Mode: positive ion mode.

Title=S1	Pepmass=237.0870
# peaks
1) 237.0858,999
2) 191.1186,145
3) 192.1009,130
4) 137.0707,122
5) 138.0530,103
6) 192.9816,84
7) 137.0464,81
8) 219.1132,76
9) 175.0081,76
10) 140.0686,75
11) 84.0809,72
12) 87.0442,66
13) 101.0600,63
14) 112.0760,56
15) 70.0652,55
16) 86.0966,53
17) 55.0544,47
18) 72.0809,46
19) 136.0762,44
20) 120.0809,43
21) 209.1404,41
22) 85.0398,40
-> Likely formula C9H14N2O4 ([M+Na]+, ion C9H14N2NaO4+). (p = 0.73). Energy setting: 30.
Peaks:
  237.0858 precursor
  140.0686 C5H11NNaO2+ (C4H3NO2 lost)
  138.0530 C5H9NNaO2+ (C4H5NO2 lost)
  136.0762 C8H10NO+
  120.0809 C8H10N+
  112.0760 C6H10NO+
  101.0600 C5H9O2+
  87.0442 C4H7O2+
  86.0966 C5H12N+
  85.0398 C3H5N2O+
  84.0809 C5H10N+
  72.0809 C4H10N+
  70.0652 C4H8N+
  55.0544 C4H7+

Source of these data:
Acquired on: Thermo Orbitrap Exploris 480
Material: feces
Extract: 50% methanol, C18 solid phase extraction
Clinical group: ME/CFS patient
Sample: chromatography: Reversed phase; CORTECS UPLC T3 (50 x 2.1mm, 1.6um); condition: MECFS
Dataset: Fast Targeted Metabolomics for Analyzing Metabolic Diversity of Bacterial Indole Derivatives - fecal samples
